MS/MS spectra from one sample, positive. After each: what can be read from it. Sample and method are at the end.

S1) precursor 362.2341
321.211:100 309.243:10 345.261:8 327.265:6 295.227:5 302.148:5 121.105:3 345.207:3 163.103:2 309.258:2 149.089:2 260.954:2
Ranked ion formulas (unconfirmed): C18H36NO4S+ 0.13. Retention 2.5 min.

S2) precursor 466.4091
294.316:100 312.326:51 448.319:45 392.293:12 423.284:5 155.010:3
Ion formula probably C25H56NO6+. Retention 2.8 min.

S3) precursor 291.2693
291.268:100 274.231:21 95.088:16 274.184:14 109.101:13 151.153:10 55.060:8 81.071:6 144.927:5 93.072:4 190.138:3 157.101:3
Ion formula probably C20H35O+. A better scan would help confirm this. Retention 3.0 min.

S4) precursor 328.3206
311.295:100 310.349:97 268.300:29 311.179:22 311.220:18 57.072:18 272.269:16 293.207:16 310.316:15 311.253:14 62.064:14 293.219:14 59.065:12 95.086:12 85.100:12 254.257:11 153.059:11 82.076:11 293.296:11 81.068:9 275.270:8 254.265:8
The ion is C20H42NO2+. Retention 3.2 min.

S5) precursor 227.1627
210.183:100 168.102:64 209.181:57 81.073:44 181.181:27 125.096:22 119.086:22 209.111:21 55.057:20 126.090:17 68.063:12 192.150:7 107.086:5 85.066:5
Not annotated. Retention 3.3 min.

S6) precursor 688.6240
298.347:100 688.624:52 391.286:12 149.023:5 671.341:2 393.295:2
Ranked ion formulas (unconfirmed): C44H82NO4+ 0.84. Under C44H82NO4+: fragments: 391.286 C24H39O4+, 298.347 C20H44N+, 149.023 C8H5O3+. Retention 3.7 min.

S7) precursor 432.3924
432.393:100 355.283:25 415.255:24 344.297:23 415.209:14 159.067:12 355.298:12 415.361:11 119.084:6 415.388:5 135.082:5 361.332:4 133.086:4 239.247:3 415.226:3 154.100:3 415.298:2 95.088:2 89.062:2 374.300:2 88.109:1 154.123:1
By mass alone: 154.123 C9H16NO+, 133.086 C6H13O3+. Often a marker: 133.086 (polyethylene glycol unit); isomers are possible. Retention 3.8 min.

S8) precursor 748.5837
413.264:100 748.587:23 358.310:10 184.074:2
Ranked ion formulas (unconfirmed): C41H83NO8P+ 0.81. If right, neutral C41H82NO8P, [M+H]+. Under C41H83NO8P+: fragment formulas: 413.264 C19H42O7P+, 358.310 C24H40NO+. Retention 3.9 min.

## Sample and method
Species: Mus musculus
Study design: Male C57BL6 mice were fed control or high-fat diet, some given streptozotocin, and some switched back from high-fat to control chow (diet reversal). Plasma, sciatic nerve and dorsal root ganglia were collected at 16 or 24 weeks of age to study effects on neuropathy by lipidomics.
Time: 24 weeks of age
Material: dorsal root ganglia
Strain: C57BL/6
Treatment: control diet
Project: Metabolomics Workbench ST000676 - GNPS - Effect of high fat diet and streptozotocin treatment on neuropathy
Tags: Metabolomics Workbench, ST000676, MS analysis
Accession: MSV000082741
